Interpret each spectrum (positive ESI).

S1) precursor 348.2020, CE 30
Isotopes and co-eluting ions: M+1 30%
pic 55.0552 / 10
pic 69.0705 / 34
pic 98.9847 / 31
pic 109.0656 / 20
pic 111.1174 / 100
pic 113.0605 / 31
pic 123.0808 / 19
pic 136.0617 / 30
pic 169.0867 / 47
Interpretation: Ranked ion formulas (unconfirmed): C16H30NO7+ 0.75. If C16H30NO7+: fragments: 169.0867 C9H13O3+, 123.0808 C8H11O+, 113.0605 C6H9O2+, 111.1174 C8H15+, 109.0656 C7H9O+, 69.0705 C5H9+, 55.0552 C4H7+. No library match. RT = 1358 s

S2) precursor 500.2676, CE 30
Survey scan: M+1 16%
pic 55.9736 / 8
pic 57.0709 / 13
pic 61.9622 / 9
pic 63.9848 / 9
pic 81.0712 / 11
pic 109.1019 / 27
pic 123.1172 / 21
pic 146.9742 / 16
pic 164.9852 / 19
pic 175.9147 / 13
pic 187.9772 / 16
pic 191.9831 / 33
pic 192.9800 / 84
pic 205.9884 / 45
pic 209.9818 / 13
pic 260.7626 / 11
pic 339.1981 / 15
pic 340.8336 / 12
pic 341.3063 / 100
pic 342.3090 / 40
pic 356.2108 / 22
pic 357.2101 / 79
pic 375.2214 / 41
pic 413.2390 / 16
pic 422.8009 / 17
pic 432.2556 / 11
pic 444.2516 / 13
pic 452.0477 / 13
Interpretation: No formula scored well. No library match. RT = 1372 s

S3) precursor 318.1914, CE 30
pic 59.0531 / 9
pic 69.0706 / 23 C5H9+
pic 71.0498 / 16 C4H7O+
pic 81.0708 / 10 C6H9+
pic 88.0971 / 10
pic 95.0860 / 18 C7H11+
pic 97.0655 / 21 C6H9O+
pic 99.0444 / 30 C5H7O2+
pic 106.0659 / 30
pic 107.0863 / 25 C8H11+
pic 109.1021 / 31 C8H13+
pic 111.1175 / 59 C8H15+
pic 113.0602 / 20 C6H9O2+
pic 125.0966 / 100 C8H13O+
pic 132.0442 / 17
pic 150.0555 / 17 C8H8NO2+
pic 153.0927 / 12
pic 213.1483 / 18 C12H21O3+
pic 225.1034 / 13
pic 226.1072 / 16
pic 234.9252 / 12
pic 234.9618 / 25
pic 235.0243 / 17
pic 236.0692 / 12
pic 252.9343 / 16
pic 253.8806 / 17
pic 254.8899 / 20
Interpretation: Ion formula probably C15H28NO6+. Estimated probability 0.78. The spectrum may be mixed. RT = 1402 s

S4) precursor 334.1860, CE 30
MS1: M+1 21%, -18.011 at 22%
pic 59.0500 / 32 C3H7O+
pic 81.0707 / 56 C6H9+
pic 89.0605 / 83 C4H9O2+
pic 97.0653 / 100 C6H9O+
pic 99.0452 / 44 C5H7O2+
pic 101.0602 / 81 C5H9O2+
pic 111.0814 / 41 C7H11O+
pic 111.1180 / 42 C8H15+
pic 113.0602 / 69 C6H9O2+
pic 115.0763 / 44 C6H11O2+
pic 123.0807 / 38 C8H11O+
pic 131.0709 / 41 C6H11O3+
pic 133.0867 / 50 C6H13O3+
pic 149.0242 / 63 C8H5O3+
pic 151.8045 / 33
pic 170.1748 / 30
pic 183.1375 / 32 C11H19O2+
pic 232.9255 / 84
pic 250.9350 / 64
pic 251.0037 / 45
pic 252.9225 / 73
pic 253.8679 / 68
pic 260.0724 / 37
pic 271.8754 / 32
Interpretation: Ion formula probably C15H28NO7+. The call may need more than this one scan. Estimated probability 0.82. RT = 1404 s

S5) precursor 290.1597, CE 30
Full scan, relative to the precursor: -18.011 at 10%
pic 57.0708 / 13 C4H9+
pic 69.0707 / 75 C5H9+
pic 70.0740 / 22
pic 97.1016 / 9 C7H13+
pic 101.0604 / 15 C5H9O2+
pic 109.0650 / 8 C7H9O+
pic 110.1235 / 8
pic 111.0445 / 15 C6H7O2+
pic 111.1175 / 100 C8H15+
pic 112.1207 / 67
pic 113.0605 / 11 C6H9O2+
pic 113.1241 / 29
pic 127.0756 / 15 C7H11O2+
pic 169.0865 / 45 C9H13O3+
pic 209.1177 / 9 C12H17O3+ (loss of CH7NO3)
pic 224.9288 / 20
pic 226.9268 / 11
pic 227.1274 / 13
pic 255.1224 / 10
pic 273.1341 / 8 C13H21O6+ (loss of NH3)
Interpretation: Ion formula probably C13H24NO6+. Estimated probability 0.64. RT = 1392 s

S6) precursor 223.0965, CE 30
pic 87.0449 / 32 C4H7O2+
pic 89.0606 / 18 C4H9O2+
pic 97.0083 / 50
pic 101.0967 / 7
pic 107.0709 / 7 C4H11O3+
pic 113.9643 / 6
pic 133.0862 / 5
pic 139.0549 / 8 C11H7+ (loss of CH8O4)
pic 141.9588 / 13
pic 149.0237 / 100 C8H5O3+ (loss of C4H10O)
pic 150.0269 / 9
pic 151.0967 / 7
pic 158.9727 / 5
pic 159.9695 / 16
pic 163.0393 / 5 C9H7O3+ (loss of C3H8O)
pic 177.0549 / 26 C10H9O3+ (loss of C2H6O)
pic 177.9568 / 4
pic 200.9725 / 6
pic 207.1593 / 6
Interpretation: [M+H]+ of C12H14O4, probably Diethyl phthalate, CCOC(=O)c1ccccc1C(=O)OCC. Estimated probability 0.83. The spectrum may be mixed. RT = 1453 s.
Chance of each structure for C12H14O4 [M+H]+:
0.83 Diethyl phthalate, CCOC(=O)c1ccccc1C(=O)OCC
0.17 not listed

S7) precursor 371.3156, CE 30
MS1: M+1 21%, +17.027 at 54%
pic 57.0706 / 22 C4H9+
pic 71.0862 / 19 C5H11+
pic 91.0581 / 39
pic 93.0701 / 22 C7H9+
pic 101.0604 / 95 C5H9O2+
pic 111.0447 / 75 C6H7O2+
pic 128.0168 / 17
pic 129.0547 / 100 C6H9O3+
pic 147.0658 / 74 C6H11O4+
pic 184.9692 / 38
pic 226.9675 / 43
pic 227.0170 / 27
pic 248.9010 / 27
pic 266.9107 / 25
pic 285.0101 / 30
Interpretation: Likely Di(2-ethylhexyl) adipate, CCCCC(CC)COC(=O)CCCCC(=O)OCC(CC)CCCC or a close isomer (C22H42O4, [M+H]+). Estimated probability 0.90. RT = 1493 s.
Chance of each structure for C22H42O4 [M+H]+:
0.42 Di(2-ethylhexyl) adipate, CCCCC(CC)COC(=O)CCCCC(=O)OCC(CC)CCCC
0.58 not listed

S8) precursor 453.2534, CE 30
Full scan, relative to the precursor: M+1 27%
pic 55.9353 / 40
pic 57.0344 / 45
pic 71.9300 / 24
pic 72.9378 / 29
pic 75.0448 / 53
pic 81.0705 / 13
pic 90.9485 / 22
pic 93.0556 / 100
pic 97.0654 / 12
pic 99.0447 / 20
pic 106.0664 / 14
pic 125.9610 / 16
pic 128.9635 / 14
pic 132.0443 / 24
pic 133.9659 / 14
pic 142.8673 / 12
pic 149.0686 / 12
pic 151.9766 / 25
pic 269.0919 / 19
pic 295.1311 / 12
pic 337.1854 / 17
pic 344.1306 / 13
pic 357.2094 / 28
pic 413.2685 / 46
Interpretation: No formula scored well. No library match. RT = 1375 s

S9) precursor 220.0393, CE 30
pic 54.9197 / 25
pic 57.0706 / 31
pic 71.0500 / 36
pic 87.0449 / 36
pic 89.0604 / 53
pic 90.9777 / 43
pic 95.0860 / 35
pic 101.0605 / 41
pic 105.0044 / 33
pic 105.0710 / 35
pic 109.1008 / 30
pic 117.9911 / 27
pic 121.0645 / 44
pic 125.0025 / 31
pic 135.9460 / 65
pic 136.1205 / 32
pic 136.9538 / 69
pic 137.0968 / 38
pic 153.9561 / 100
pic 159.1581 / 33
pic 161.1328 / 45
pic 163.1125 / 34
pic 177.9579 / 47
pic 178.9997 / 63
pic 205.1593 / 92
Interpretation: No formula scored well. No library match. RT = 1455 s

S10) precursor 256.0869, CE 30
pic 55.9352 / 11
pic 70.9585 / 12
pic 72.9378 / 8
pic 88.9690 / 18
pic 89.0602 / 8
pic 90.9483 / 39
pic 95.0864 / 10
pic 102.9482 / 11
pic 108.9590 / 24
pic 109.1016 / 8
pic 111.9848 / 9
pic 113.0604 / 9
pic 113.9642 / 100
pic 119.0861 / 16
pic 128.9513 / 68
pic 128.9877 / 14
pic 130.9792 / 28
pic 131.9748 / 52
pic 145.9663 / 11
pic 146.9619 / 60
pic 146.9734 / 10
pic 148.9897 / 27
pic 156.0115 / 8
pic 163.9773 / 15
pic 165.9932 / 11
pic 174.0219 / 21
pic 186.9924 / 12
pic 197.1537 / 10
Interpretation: Reads as iron adduct ion (FeC10H20N2O2+). Estimated probability 0.95. RT = 1407 s

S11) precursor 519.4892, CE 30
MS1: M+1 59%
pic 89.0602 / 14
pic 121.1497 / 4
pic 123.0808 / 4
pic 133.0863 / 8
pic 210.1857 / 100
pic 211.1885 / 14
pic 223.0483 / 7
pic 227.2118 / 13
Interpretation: Ranked ion formulas (unconfirmed): C33H63N2O2+ 0.50. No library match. RT = 1453 s

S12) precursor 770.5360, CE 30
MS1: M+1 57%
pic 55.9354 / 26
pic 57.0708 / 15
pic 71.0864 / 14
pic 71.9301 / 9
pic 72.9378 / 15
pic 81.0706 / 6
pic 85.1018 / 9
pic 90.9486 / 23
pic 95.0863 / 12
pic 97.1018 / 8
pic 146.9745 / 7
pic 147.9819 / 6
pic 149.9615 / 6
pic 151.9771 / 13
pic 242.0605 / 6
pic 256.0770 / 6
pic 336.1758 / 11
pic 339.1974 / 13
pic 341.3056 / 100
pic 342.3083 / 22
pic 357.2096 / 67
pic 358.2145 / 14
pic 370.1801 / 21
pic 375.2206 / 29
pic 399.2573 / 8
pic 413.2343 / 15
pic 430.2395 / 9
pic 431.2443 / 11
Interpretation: No formula scored well. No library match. RT = 1364 s

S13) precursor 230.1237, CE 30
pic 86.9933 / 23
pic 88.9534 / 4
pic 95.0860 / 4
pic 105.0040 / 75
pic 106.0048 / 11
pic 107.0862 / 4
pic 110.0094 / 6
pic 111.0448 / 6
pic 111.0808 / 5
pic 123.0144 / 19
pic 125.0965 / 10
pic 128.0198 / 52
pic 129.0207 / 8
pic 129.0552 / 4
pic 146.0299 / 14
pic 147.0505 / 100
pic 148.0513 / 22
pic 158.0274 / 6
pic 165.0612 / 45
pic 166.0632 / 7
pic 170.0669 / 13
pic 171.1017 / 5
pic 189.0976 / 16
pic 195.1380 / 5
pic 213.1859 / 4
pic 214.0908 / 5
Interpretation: No formula scored well. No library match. RT = 1481 s

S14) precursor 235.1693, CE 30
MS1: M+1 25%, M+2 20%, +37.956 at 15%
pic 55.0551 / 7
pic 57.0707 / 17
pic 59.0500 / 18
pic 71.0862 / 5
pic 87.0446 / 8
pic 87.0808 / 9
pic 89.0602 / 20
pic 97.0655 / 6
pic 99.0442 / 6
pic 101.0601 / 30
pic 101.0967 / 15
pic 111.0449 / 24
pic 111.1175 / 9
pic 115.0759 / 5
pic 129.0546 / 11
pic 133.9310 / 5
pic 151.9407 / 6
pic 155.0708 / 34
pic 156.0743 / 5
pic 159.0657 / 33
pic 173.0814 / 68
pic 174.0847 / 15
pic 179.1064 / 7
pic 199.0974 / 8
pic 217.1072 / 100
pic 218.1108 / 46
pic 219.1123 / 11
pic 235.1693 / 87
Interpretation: Ion formula probably C15H23O2+. The call may need more than this one scan. Some main peaks are unassigned, so the spectrum may be mixed. RT = 1436 s

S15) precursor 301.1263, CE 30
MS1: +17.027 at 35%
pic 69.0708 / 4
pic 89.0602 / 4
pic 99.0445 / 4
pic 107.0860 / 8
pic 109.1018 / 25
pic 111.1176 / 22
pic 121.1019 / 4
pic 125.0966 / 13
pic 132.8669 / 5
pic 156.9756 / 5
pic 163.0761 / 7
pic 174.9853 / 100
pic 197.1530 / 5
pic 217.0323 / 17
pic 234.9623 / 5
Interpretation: Ranked ion formulas (unconfirmed): C18H21O2S+ 0.20; C12H22NaO7+ 0.13. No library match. RT = 1507 s

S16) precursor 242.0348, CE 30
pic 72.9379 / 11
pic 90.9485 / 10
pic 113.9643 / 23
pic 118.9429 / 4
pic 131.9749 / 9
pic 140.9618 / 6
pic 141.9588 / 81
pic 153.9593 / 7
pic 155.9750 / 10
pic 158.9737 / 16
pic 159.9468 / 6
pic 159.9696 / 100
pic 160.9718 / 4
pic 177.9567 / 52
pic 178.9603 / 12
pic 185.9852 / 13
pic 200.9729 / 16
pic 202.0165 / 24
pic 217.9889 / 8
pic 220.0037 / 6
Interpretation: Reads as inorganic or metal-containing ion. Estimated probability 0.80. RT = 1457 s

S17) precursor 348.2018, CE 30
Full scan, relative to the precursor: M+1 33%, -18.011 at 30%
pic 50.9366 / 7
pic 61.0086 / 11
pic 69.0706 / 29 C5H9+
pic 77.0470 / 11
pic 97.0651 / 16 C6H9O+
pic 98.9846 / 24
pic 107.1352 / 11
pic 109.0657 / 12 C7H9O+
pic 111.1174 / 100 C8H15+
pic 112.1204 / 17
pic 113.0603 / 14 C6H9O2+
pic 115.1323 / 11
pic 123.0811 / 12 C8H11O+
pic 136.0622 / 19
pic 169.0867 / 39 C9H13O3+
pic 245.2299 / 12
pic 264.9858 / 24
Interpretation: Ion formula probably C16H30NO7+. The call may need more than this one scan. Estimated probability 0.57. RT = 1517 s

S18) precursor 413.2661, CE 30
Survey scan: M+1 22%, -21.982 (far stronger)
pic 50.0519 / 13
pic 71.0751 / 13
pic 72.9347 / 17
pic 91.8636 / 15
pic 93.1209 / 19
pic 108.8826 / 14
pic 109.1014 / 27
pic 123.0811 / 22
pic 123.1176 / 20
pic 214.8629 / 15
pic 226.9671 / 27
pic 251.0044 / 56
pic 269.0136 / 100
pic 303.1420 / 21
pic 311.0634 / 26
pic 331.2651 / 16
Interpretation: No formula scored well. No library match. RT = 1427 s

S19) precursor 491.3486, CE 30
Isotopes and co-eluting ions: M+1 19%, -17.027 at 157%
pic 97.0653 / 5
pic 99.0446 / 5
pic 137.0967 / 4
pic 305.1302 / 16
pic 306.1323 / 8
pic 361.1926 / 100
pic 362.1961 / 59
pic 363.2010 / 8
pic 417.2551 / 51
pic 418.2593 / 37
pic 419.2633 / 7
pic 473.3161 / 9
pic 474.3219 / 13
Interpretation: No formula scored well. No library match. RT = 1471 s

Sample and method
Species named by the depositors: Reticulitermes speratus
Acquired on: Q Exactive
This injection: organism: Reticulitermes speratus; isolate: KF_MT552; tissue: King food
